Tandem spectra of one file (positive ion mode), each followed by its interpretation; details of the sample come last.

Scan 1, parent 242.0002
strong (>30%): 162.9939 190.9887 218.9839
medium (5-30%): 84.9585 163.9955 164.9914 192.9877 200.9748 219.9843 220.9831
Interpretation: Reads as inorganic or metal-containing ion. Confidence 0.80. Elutes at 13 s.

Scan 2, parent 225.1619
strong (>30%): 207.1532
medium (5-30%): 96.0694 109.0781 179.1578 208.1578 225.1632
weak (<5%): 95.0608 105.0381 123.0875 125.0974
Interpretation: Ion formula C12H21N2O2+; adduct and structure open. A better scan would help confirm this. Elutes at 165 s.

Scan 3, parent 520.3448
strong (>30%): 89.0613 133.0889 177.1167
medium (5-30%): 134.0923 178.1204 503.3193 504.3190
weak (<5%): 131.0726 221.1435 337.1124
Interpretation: Precursor loses NH3 to 503.3193. Fragments with one fitting formula: 89.0613 C4H9O2+. Possible markers: 89.0613 (polyethylene glycol unit). No confident formula. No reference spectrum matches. Elutes at 192 s.

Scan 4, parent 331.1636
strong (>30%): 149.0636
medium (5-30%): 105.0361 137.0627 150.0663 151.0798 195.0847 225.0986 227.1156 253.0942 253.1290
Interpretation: Best ion formula, uncertain: C18H23N2O4+. The call may need more than this one scan. Much of the strong signal is not assigned to this ion. Elutes at 197 s.

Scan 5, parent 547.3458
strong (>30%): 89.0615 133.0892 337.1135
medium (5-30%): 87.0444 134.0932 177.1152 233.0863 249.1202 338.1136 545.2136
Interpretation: Fragments with one fitting formula: 89.0615 C4H9O2+, 87.0444 C4H7O2+. Possible markers: 89.0615 (polyethylene glycol unit). No confident formula. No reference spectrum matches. Elutes at 198 s.

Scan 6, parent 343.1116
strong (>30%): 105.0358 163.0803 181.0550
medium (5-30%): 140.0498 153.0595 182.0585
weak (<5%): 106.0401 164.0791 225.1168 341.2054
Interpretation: Formula candidates: C18H19N2O3S+ (score 0.32, explains 87%). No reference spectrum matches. Elutes at 198 s.

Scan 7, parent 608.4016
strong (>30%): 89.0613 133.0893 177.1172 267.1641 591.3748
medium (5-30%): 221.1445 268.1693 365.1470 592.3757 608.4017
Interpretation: Precursor loses NH3 to 591.3748. Fragments with one fitting formula: 89.0613 C4H9O2+. Possible markers: 89.0613 (polyethylene glycol unit). No confident formula. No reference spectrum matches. Elutes at 203 s.

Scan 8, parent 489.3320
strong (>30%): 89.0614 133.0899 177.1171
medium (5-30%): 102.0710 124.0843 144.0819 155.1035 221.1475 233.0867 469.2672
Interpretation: Fragments with one fitting formula: 89.0614 C4H9O2+. Possible markers: 89.0614 (polyethylene glycol unit). No confident formula. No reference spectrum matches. Elutes at 233 s.

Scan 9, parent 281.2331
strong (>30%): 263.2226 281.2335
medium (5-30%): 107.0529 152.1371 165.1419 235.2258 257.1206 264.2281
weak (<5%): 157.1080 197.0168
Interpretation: Precursor loses H2O to 263.2226, CH2O2 to 235.2258. Formula candidates: C15H29N4O+ (score 0.22, explains 30%). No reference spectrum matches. Elutes at 249 s.

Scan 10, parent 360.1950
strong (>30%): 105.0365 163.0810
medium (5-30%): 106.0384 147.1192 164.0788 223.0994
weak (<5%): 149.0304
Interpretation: Formula candidates: C16H30N3O4S+ (score 0.10, explains 100%). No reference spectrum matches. Elutes at 254 s.

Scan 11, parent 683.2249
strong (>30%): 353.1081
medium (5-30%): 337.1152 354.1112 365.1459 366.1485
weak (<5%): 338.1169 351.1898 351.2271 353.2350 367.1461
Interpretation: Formula candidates: C25H39N4O18+ (score 0.09, explains 100%). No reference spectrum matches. Elutes at 314 s.

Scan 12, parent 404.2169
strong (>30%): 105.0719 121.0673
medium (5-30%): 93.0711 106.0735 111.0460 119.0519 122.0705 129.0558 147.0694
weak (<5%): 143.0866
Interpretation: Fragments with one fitting formula: 111.0460 C6H7O2+, 93.0711 C7H9+. No confident formula. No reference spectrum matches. Elutes at 319 s.

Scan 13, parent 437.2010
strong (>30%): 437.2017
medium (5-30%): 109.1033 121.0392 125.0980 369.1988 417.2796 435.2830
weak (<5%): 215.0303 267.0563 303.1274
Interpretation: Best ion formula, uncertain: C23H30N2NaO5+. Another ion of the same compound would help confirm this. Elutes at 347 s.

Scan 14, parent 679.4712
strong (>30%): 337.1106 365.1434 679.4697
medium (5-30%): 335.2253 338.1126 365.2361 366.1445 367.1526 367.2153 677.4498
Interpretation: Formula candidates: C39H68O7P+ (score 0.19, explains 97%). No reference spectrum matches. Elutes at 356 s.

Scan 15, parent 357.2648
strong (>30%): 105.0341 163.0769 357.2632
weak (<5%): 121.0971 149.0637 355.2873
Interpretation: Formula candidates: C20H37O5+ (score 0.55, explains 76%). The first would be C20H36O5 as [M+H]+. Assuming C20H37O5+: fragment formulas: 163.0769 C10H11O2+, 105.0341 C7H5O+. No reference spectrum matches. Elutes at 395 s.

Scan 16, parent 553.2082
strong (>30%): 553.2078 [C28H34NaO10+ precursor]
medium (5-30%): 149.0608 [C9H9O2+] 163.0765 [C10H11O2+] 333.0968 431.1698
weak (<5%): 105.0344 [C7H5O+] 334.1024 432.1765 550.3270 551.2349
Interpretation: C28H34NaO10+; most likely C28H34O10 as [M+Na]+. No structure assigned. Confidence 0.74. Elutes at 408 s.
Structure candidates for C28H34O10 [M+Na]+, most likely first: bis[2-(2-benzoyloxyethoxy)ethyl] hexanedioate, O=C(CCCCC(=O)OCCOCCOC(=O)c1ccccc1)OCCOCCOC(=O)c1ccccc1 0.07; O=C(CCC(=O)OCCOCCOC(=O)c1ccccc1)OCCCOCCCOC(=O)c1ccccc1 (in silico) 0.04; other 0.89

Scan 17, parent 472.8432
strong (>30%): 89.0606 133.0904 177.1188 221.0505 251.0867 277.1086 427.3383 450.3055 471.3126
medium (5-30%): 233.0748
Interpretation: Fragments with one fitting formula: 89.0606 C4H9O2+. Possible markers: 89.0606 (polyethylene glycol unit). No confident formula. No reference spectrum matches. Elutes at 432 s.

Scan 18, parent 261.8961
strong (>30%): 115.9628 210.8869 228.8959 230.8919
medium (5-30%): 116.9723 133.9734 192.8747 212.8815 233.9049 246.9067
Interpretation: Reads as inorganic or metal-containing ion. Confidence 0.80. Elutes at 654 s.

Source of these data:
Organism: Homo sapiens
Mass spectrometer: maXis
Preparation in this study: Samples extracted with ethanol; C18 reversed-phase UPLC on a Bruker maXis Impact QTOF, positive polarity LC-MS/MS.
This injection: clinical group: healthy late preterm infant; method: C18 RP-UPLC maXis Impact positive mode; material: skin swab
